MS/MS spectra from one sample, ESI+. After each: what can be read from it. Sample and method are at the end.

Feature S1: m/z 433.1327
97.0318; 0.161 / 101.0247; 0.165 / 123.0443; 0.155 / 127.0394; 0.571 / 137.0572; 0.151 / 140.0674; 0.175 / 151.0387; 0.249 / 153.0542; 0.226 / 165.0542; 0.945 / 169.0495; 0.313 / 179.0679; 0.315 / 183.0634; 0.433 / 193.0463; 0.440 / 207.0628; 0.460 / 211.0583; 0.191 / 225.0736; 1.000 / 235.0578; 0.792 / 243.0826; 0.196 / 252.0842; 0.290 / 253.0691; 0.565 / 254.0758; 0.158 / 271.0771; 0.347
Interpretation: Neutral losses: C6H12O6 to 253.0691. Tentative composition C18H25O12+. (p = 0.69). RT = 0.6 min

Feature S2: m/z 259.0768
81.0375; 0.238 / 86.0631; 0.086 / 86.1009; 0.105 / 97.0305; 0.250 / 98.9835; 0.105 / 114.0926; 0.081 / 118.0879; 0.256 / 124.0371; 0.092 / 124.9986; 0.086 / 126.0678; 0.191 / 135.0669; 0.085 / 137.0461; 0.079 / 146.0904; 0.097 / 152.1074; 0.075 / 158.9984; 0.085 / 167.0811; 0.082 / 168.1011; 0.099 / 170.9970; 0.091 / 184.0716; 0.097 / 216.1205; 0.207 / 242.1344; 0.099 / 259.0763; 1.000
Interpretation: Low-mass fragments fit 118.0879 C5H12NO2+. RT = 0.3 min

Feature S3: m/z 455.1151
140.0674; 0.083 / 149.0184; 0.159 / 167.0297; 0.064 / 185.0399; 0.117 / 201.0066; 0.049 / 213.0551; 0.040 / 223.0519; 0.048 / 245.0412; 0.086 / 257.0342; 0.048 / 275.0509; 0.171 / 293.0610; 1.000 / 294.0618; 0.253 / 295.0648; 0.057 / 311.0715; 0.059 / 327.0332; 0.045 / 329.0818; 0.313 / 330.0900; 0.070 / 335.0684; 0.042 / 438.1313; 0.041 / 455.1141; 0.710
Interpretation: Neutral losses: C6H10O5 to 293.0610, C6H12O6 to 275.0509. C18H24NaO12+; most likely C18H24O12 as [M+Na]+. No structure assigned. (p = 0.80). RT = 1.1 min

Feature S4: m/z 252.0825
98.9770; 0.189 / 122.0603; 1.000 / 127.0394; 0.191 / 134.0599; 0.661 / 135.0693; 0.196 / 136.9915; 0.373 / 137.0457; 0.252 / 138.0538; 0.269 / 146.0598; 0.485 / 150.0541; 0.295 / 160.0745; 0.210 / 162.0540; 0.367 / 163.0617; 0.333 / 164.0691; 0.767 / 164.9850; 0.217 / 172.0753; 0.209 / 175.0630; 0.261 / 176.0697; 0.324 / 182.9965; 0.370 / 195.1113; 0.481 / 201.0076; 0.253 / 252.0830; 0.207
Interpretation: Tentative composition C10H15NNaO5+. This ion alone may not settle the call. (p = 0.70). RT = 0.5 min

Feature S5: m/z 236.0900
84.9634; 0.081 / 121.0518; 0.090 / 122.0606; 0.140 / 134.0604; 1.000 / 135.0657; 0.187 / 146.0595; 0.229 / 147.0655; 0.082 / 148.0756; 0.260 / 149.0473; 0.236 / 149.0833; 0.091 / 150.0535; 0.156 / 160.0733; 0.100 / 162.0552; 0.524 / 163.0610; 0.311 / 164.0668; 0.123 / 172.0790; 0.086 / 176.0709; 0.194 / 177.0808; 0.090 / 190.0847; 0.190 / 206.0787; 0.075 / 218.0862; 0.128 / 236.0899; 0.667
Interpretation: Neutral losses: CH2O2 to 190.0847, C2H4O2 to 176.0709. Main product ions: 162.0552 C9H8NO2+, 134.0604 C8H8NO+. C12H14NO4+; most likely C12H13NO4 as [M+H]+. No structure assigned. (p = 0.90). RT = 1.9 min

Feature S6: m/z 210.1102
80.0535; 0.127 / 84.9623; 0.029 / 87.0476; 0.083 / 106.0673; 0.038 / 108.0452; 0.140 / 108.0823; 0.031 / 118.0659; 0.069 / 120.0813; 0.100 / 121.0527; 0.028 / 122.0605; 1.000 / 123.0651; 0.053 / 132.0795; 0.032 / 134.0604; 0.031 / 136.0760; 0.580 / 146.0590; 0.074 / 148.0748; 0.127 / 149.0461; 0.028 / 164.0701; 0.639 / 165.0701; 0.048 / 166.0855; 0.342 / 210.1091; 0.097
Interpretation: Neutral losses: C2H6O to 164.0701. C11H16NO3+; most likely C11H15NO3 as [M+H]+. No structure assigned. (p = 0.77). RT = 3.2 min

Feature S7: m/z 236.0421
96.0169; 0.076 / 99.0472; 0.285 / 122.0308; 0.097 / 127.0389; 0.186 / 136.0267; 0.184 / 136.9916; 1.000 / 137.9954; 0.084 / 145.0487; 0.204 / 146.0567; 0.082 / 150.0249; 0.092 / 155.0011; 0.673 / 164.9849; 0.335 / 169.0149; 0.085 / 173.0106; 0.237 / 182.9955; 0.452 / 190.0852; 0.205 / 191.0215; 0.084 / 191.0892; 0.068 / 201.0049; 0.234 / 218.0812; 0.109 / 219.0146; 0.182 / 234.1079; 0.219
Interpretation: Neutral losses: NH3 to 219.0146, H2O + NH3 to 201.0049. Formula candidates: C6H11N3O5P+ (score 0.47, explains 78%); C7H11ClN3O4+ (score 0.15, explains 78%). RT = 0.5 min

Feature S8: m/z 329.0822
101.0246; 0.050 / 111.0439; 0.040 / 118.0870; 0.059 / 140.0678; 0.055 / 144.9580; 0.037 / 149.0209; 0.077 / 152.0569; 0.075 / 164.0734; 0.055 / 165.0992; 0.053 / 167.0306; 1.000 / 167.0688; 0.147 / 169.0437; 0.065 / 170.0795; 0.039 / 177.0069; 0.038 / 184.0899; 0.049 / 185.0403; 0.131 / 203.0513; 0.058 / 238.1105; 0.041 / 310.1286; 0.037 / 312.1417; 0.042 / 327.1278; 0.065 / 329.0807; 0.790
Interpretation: Neutral losses: C6H10O5 to 167.0306. Tentative composition C12H18NaO9+. This ion alone may not settle the call. (p = 0.72). RT = 0.4 min

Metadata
Source given for the study: food metagenome
Instrument: maXis
Material: food and beverage
Extract: ethanol
Method: C18 RP-UHPLC, Bruker maXis Impact Q-TOF, positive mode LC-MS/MS
Data set: Global Foodomics dataset 3500
